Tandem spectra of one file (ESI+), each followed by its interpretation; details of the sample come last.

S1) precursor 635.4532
104.1048: 5
145.0283: 16 C9H5O2+
177.0545: 100 C10H9O3+
178.0579: 14
184.0725: 23
264.2683: 11
265.2780: 9
282.2835: 4
284.2938: 6
620.6332: 12
635.4495: 12 C37H63O8+ precursor
Interpretation: [M+H]+ of C37H62O8; a weak lead is COc1cc(C=CC(=O)OCCCCCCCCCCCCCCCCCCCCCCCC(=O)OCC(O)CO)ccc1O or something close to it. Confidence 0.51. Observed at 9.5 min.
Chance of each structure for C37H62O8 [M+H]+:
COc1cc(C=CC(=O)OCCCCCCCCCCCCCCCCCCCCCCCC(=O)OCC(O)CO)ccc1O 0.23
COc1cc(C=CC(=O)OCC(O)COC(=O)CCCCCCCCCCCCCCCCCCCCCCCO)ccc1O (in silico) 0.03
other 0.74

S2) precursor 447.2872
188.0442: 18 C9H9NaO3+•
189.0500: 3
243.1008: 4 C15H15O3+
310.1602: 2
447.2894: 100 C28H40NaO3+ precursor
Interpretation: C28H40NaO3+; most likely C28H40O3 as [M+Na]+. No structure assigned. Confidence 0.82. Observed at 9.1 min.
Chance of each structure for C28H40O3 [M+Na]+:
COC1=CC(=O)C(C)=C(CC=C(C)CCC=C(C)CCC=C(C)CCC=C(C)C)C1=O 0.26
other 0.74

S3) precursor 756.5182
184.0738: 100
185.0775: 5
261.2216: 5 C18H29O+
317.2469: 5 C21H33O2+
337.2738: 4 C21H37O3+
597.4879: 81
598.4921: 37
599.4930: 8
Interpretation: Tentatively the lipid PE 36:4;O (C41H74NO9P, [M+H]+). Confidence 0.61. Observed at 8.7 min.

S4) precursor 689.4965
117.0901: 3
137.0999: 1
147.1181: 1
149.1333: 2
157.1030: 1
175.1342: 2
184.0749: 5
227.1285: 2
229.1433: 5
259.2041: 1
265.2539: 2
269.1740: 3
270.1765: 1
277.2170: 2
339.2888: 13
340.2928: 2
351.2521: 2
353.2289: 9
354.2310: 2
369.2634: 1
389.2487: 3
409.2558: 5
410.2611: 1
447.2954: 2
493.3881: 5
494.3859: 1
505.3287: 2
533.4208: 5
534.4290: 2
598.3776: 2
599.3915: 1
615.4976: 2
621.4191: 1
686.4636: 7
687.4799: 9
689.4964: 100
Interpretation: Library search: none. No formula scored well. Losses from the precursor: C2H2O3 to 615.4976. Observed at 9.1 min.

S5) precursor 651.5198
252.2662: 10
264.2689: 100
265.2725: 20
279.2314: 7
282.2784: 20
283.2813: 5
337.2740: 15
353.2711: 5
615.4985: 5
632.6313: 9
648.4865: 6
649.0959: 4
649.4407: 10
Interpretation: Tentative composition C39H71O7+. Another ion of the same compound would help confirm this. Much of the strong signal is not assigned to this ion. Observed at 9.6 min.

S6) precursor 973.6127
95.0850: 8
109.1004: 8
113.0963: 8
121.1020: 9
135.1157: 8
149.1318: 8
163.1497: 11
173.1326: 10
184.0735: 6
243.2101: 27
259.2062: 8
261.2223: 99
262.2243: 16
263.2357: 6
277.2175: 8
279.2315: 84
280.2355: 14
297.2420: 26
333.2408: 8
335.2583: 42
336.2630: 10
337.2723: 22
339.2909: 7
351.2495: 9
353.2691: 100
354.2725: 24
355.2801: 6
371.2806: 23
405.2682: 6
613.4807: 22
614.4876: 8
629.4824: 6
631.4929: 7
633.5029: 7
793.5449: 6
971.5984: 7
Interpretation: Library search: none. No formula scored well. Fragments with one fitting formula: 173.1326 C13H17+, 113.0963 C7H13O+, 95.0850 C7H11+. Observed at 8.4 min.

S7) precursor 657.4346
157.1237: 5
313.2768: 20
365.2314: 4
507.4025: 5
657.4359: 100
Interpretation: The ion is C37H62NaO8+. Another ion of the same compound would help confirm this. Observed at 9.5 min.

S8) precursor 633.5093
81.0698: 23 C6H9+
95.0859: 41 C7H11+
97.1022: 15 C7H13+
107.0860: 24 C8H11+
109.1016: 43 C8H13+
113.0961: 19 C7H13O+
121.1010: 26 C9H13+
123.1169: 27 C9H15+
133.1014: 16 C10H13+
135.1155: 32
137.1321: 18 C10H17+
141.1291: 17
145.1005: 14 C11H13+
147.1165: 35 C11H15+
149.1338: 36
159.1174: 19 C12H15+
161.1316: 31 C12H17+
163.1478: 32 C12H19+
173.1345: 22
177.1640: 13 C13H21+
243.2099: 31 C18H27+
245.2259: 14 C18H29+
253.1773: 13
261.2221: 100 C18H29O+
263.2372: 27 C18H31O+
264.2687: 26
279.2314: 67 C18H31O2+
280.2356: 21
335.2603: 18
337.2742: 86 C21H37O3+
338.2771: 21
353.2698: 74 C21H37O4+
354.2710: 17
615.5018: 41
616.5040: 14
633.5055: 70 C39H69O6+ precursor
Interpretation: [M+H]+ of C39H68O6; a weak lead is CCCCCC=CCC=CCCCCCCCC(=O)OCC(COO)OC(=O)CCCCCCCC=CCC=CCCCCC or something close to it. Class: Glycerolipids. Confidence 0.52. Observed at 9.6 min.

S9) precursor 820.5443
86.0958: 9 C5H12N+
104.1073: 9 C5H14NO+
146.9812: 19 C2H5NaO4P+
184.0729: 97
185.0765: 9
605.5539: 5
635.4644: 100
636.4670: 39
637.4792: 43
638.4833: 17
639.4907: 5 C41H68O3P+
759.4573: 51
760.4597: 27
761.4699: 32
762.4799: 13 C41H72NaO9P+•
763.4864: 5 C41H73NaO9P+ loss of C3H7N
818.5309: 40
820.5477: 34 C44H80NNaO9P+ precursor
Interpretation: Tentative composition C44H80NNaO9P+. Confidence 0.81. Observed at 8.9 min.

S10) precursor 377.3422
85.1018: 4 C6H13+
111.0440: 18 C6H7O2+
123.0448: 3 C7H7O2+
377.3415: 100 C25H45O2+ precursor
Interpretation: [M+H]+ of C25H44O2; probably 5-Nonadecylresorcinol, CCCCCCCCCCCCCCCCCCCc1cc(O)cc(O)c1 or a near isomer. Class: Phenols. Confidence 0.75. Observed at 9.7 min.
Chance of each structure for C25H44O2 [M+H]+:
5-Nonadecylresorcinol, CCCCCCCCCCCCCCCCCCCc1cc(O)cc(O)c1 0.75
other 0.25

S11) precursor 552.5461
170.1540: 73 C10H20NO+
171.1579: 9
184.1695: 5 C11H22NO+
241.2292: 3
366.3728: 7 C24H48NO+
552.5463: 100 C34H70N3O2+ precursor
Interpretation: C34H70N3O2+; most likely C34H69N3O2 as [M+H]+. No structure assigned. Class: Fatty Acyls. Confidence 0.80. Observed at 9.0 min.
Chance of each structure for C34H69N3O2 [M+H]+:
CCCCCCCCCCCCCCCCCCCC(=O)NCCCCNCCCNC(=O)CCCCCC (in silico) 0.12
other 0.88

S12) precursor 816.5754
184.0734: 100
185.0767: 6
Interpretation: Tentative composition C44H83NO10P+. Class: Glycerophospholipids. Confidence 0.81. Observed at 9.2 min.

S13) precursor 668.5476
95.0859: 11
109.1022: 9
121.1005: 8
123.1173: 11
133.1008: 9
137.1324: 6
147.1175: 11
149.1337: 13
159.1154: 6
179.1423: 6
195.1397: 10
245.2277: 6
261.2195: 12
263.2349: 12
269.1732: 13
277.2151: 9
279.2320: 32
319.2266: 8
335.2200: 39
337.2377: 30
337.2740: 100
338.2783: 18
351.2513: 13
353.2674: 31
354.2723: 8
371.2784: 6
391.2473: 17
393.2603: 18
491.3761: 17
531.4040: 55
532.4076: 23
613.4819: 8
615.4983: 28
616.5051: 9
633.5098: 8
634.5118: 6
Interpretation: Tentative composition C39H74NO7+. Another ion of the same compound would help confirm this. Observed at 9.6 min.

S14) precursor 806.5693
86.0963: 12 C5H12N+
146.9820: 100
164.9920: 7
177.0540: 4 C10H9O3+
184.0735: 38
265.2519: 4 C18H33O+
467.2511: 5
601.5185: 14 C39H69O4+
602.5167: 5 C38H68NO4+
605.5503: 24 C39H73O4+
606.5534: 9
623.5001: 29 C34H72O7P+
624.5037: 14
625.5110: 5
627.5327: 40 C41H71O4+
628.5378: 11
747.4946: 31 C43H72O8P+ loss of C3H9N
748.4980: 15
751.5262: 46 C43H76O8P+ loss of C3H5N
752.5270: 13
806.5677: 53 C46H81NO8P+ precursor
Interpretation: Tentative composition C46H81NO8P+. Class: Glycerophospholipids. Confidence 0.78. Observed at 9.7 min.

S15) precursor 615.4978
81.0701: 3 C6H9+
95.0858: 3 C7H11+
109.1021: 6 C8H13+
119.0854: 4 C9H11+
121.1016: 4 C9H13+
123.1174: 2 C9H15+
133.1011: 4 C10H13+
135.1167: 4 C10H15+
145.1021: 3 C11H13+
147.1155: 3
149.1330: 3 C11H17+
159.1178: 4 C12H15+
161.1318: 4 C12H17+
163.1486: 4 C12H19+
173.1326: 3 C13H17+
175.1482: 3 C13H19+
177.1653: 3
187.1483: 3 C14H19+
189.1641: 4 C14H21+
200.1657: 6
203.1810: 3
215.1798: 3 C16H23+
261.2213: 7 C18H29O+
273.2231: 2
275.2380: 3 C19H31O+
287.2357: 3
335.2605: 5
337.2742: 5 C21H37O3+
523.4504: 10 C36H59O2+ loss of C3H8O3
524.4545: 4
541.4618: 5 C36H61O3+ loss of C3H6O2
597.4890: 16 C39H65O4+ loss of H2O
598.4918: 9
612.5676: 14
613.5699: 8
615.4990: 100 C39H67O5+ precursor
Interpretation: C39H67O5+; most likely C39H66O5 as [M+H]+. No structure assigned. Confidence 0.86. Observed at 8.7 min.

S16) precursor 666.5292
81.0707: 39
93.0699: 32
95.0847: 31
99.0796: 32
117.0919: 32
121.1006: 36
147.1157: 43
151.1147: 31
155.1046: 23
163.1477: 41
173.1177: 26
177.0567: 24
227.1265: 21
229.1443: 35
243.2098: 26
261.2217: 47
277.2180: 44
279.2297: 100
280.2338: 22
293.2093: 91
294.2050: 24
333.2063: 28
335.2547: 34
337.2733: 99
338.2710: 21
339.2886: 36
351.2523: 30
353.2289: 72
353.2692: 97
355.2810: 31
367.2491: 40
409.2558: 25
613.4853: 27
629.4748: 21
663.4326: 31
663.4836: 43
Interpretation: Tentative composition C39H72NO7+. A better scan would help confirm this. Observed at 9.7 min.

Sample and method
Source given for the study: food metagenome
Instrument: maXis
Preparation in this study: Foods extracted in ethanol; C18 reversed-phase UHPLC on a Bruker maXis Impact, positive polarity LC-MS/MS.
Method: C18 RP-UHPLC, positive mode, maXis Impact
Material: food
Extract: ethanol
Dose: 1x dilution
Data set: FOOD Project - Plate 1
Accession: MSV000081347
